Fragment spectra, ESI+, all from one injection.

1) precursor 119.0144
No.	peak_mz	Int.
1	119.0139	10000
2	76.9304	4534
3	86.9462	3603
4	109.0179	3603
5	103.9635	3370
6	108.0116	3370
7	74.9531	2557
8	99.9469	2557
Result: Reads as inorganic or metal-containing ion. Estimated probability 0.65. Elutes at 897 s.

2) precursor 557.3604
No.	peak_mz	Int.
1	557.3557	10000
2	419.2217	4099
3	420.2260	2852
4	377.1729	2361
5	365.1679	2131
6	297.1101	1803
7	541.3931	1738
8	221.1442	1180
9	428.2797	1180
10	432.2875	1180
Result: No confident formula. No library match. Elutes at 712 s.

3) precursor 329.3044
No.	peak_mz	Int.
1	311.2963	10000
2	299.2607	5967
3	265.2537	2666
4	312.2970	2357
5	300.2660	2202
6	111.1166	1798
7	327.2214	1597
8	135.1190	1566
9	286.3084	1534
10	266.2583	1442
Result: Tentative composition C20H41O3+. A better scan would help confirm this. Elutes at 633 s.

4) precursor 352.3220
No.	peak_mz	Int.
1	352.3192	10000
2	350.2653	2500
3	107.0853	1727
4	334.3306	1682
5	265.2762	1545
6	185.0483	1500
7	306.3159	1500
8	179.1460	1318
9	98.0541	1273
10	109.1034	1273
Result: Precursor loses CH2O2 to 306.3159. Low-mass fragments fit 107.0853 C8H11+. No confident formula. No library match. Elutes at 566 s.

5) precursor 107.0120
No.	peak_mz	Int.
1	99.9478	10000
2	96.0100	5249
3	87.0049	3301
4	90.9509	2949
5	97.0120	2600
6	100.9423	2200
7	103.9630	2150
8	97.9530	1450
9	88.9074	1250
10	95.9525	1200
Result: Reads as inorganic or metal-containing ion. Estimated probability 0.65. Elutes at 899 s.

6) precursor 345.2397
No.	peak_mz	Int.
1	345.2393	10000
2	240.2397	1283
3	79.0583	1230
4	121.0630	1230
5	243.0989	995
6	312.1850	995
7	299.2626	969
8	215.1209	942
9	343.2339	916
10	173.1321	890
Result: Tentative composition C20H34NaO3+. Another ion of the same compound would help confirm this. Elutes at 535 s.

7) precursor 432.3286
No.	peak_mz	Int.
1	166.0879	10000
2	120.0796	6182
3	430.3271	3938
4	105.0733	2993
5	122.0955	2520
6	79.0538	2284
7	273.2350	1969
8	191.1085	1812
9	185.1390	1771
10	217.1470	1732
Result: Low-mass fragments fit 79.0538 C6H7+. No confident formula. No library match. Elutes at 630 s.

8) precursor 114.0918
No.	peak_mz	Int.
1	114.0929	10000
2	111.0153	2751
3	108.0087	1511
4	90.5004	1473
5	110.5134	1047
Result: Tentative composition C6H12NO+. Another ion of the same compound would help confirm this. Elutes at 691 s.

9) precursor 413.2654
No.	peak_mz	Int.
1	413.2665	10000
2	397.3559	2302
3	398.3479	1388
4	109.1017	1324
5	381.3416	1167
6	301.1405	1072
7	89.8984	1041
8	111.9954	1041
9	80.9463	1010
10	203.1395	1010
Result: Tentative composition C24H38NaO4+. A better scan would help confirm this. Elutes at 700 s.

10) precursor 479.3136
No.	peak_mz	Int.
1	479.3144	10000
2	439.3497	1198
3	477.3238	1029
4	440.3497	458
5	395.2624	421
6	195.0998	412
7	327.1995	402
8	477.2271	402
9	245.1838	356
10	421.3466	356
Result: Tentative composition C24H48O7P+. Another ion of the same compound would help confirm this. Elutes at 543 s.

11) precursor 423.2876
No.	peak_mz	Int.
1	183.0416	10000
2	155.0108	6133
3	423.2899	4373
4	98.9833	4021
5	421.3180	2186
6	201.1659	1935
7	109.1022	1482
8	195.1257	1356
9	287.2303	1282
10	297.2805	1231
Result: Tentative composition C21H44O6P+. Estimated probability 0.57. Elutes at 592 s.
Peak assignments: 109.1022 C8H13+; 155.0108 C3H8O5P+; 183.0416 C5H12O5P+; 297.2805 C19H37O2+; 423.2899 C21H44O6P+ (precursor)

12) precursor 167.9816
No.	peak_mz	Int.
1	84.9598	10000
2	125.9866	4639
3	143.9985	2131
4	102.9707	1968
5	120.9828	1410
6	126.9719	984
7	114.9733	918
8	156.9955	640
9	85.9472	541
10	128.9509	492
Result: Reads as inorganic or metal-containing ion. Estimated probability 0.80. Elutes at 899 s.

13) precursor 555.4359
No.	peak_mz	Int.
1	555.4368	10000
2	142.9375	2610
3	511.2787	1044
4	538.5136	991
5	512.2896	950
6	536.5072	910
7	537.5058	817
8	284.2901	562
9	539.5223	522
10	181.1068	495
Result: No confident formula. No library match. Elutes at 785 s.

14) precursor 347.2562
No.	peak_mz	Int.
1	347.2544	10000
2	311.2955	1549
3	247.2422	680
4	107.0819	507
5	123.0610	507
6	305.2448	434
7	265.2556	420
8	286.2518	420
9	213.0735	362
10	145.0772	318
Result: Tentative composition C20H36NaO3+. Another ion of the same compound would help confirm this. Elutes at 631 s.

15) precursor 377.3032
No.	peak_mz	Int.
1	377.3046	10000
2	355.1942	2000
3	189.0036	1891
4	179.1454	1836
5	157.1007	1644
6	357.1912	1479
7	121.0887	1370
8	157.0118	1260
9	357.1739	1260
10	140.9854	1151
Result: Tentative composition C24H41O3+. A better scan would help confirm this. Much of the strong signal is not assigned to this ion. Elutes at 629 s.

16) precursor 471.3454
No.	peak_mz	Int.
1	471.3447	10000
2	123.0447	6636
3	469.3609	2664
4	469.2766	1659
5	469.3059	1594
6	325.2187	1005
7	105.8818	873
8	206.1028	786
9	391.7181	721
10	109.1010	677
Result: Tentative composition C30H47O4+. A better scan would help confirm this. Elutes at 572 s.

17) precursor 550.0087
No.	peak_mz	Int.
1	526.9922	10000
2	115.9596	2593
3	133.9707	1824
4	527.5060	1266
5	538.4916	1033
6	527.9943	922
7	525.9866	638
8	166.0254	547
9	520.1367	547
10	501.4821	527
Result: Reads as inorganic or metal-containing ion. Estimated probability 0.65. Elutes at 894 s.

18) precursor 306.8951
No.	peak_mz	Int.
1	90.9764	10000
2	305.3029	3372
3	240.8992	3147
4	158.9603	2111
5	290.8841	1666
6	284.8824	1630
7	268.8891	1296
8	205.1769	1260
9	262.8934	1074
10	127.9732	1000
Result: Reads as inorganic or metal-containing ion. Estimated probability 0.65. Elutes at 880 s.

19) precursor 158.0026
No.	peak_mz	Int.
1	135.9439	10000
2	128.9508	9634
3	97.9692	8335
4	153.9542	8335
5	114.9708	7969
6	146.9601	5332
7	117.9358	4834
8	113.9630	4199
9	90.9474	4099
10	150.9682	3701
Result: Reads as inorganic or metal-containing ion. Estimated probability 0.65. Elutes at 900 s.

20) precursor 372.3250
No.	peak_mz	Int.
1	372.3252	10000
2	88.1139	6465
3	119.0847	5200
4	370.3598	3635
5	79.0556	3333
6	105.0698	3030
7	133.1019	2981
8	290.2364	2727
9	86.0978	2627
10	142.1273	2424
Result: Tentative composition C25H42NO+. A better scan would help confirm this. Much of the strong signal is not assigned to this ion. Elutes at 611 s.

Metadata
Species: Mus musculus
Acquired on: maXis
Run details: health: FVB none; method: reverse phase C18, ESI positive, maXis Impact HD; antibiotics: none; strain: FVB; extract: ethanol-water (9:1); time: 5 months; material: feces; treatment: normal chow diet
Project: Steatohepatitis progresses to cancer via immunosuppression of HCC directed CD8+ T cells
